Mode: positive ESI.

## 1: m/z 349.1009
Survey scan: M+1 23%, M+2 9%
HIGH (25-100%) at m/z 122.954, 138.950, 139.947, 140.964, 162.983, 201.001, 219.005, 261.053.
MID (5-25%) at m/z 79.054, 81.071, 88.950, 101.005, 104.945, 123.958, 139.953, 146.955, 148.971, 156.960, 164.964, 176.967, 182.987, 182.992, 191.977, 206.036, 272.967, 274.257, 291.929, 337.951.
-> No annotation. tR 18.8 min. CE 15.

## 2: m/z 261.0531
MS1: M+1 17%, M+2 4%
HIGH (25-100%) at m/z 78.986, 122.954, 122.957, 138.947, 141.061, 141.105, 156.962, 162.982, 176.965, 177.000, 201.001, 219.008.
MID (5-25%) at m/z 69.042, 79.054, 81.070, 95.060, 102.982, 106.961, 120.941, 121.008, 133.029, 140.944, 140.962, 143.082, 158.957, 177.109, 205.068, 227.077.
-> Neutral losses: C3H6 to 219.008. tR 18.7 min. CE 15.

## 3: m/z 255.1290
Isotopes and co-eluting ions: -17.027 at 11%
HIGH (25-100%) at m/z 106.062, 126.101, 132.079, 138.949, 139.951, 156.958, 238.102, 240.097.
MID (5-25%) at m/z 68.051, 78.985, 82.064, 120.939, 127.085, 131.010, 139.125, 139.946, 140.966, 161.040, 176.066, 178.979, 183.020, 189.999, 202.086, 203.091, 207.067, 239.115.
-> Neutral losses: NH3 to 238.102. tR 18.7 min. CE 15.

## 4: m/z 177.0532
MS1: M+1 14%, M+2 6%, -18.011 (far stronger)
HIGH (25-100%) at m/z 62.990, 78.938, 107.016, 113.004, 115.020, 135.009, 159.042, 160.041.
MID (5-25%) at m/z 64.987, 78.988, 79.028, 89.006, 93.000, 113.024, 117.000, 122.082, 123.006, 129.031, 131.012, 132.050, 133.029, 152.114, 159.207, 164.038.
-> Neutral losses: H2O to 159.042, C2H6O to 131.012. tR 18.8 min. CE 15.

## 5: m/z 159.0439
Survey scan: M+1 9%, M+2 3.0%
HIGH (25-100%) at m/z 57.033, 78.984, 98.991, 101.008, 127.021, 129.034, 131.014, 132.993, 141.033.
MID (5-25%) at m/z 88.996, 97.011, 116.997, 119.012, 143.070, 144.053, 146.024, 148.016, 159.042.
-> Neutral losses: H2O to 141.033, C3H6 to 116.997. tR 18.8 min. CE 15.

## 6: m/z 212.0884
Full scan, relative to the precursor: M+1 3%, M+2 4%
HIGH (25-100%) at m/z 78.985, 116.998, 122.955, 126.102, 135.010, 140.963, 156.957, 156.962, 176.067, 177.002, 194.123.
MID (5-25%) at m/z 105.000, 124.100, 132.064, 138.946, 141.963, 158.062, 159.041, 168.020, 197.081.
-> Neutral losses: 2 H2O to 176.067. tR 18.7 min. CE 15.

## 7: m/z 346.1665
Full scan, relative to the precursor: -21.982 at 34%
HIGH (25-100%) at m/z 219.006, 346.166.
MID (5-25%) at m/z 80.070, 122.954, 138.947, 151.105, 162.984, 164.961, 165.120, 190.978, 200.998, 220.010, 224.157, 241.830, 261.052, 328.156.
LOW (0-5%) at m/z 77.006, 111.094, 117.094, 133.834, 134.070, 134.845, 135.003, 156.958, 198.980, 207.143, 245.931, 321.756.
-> Neutral losses: H2O to 328.156. tR 18.9 min. CE 15.

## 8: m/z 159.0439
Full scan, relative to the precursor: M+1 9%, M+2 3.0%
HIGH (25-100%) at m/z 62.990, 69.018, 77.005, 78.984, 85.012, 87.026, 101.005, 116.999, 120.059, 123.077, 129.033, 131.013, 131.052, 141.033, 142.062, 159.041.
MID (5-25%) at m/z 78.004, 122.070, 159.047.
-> Neutral losses: H2O to 141.033, C2H4 to 131.013, CH2O to 129.033. tR 18.8 min. CE 15.

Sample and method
Instrument: Waters SYNAPT G2-S
